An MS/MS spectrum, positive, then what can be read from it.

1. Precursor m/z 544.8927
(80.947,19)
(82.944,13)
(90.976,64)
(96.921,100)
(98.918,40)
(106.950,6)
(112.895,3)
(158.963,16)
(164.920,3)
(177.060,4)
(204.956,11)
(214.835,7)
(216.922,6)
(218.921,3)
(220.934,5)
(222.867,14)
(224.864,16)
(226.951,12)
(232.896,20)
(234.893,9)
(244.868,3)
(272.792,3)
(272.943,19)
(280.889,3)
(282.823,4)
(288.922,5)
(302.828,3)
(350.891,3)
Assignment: Likely inorganic or metal-containing ion. (p = 0.80). It comes off at 0.9 min.

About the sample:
Sample origin: Homo sapiens
Acquired on: Orbitrap Fusion Lumos
Preparation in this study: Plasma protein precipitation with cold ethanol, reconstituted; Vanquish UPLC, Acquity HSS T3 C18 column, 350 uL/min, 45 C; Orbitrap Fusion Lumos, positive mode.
Material: plasma (NIST RM 8231 suite)
Extract: cold ethanol protein precipitation
Group: suite 3 material B
Method: C18 HSS T3, positive mode
Project: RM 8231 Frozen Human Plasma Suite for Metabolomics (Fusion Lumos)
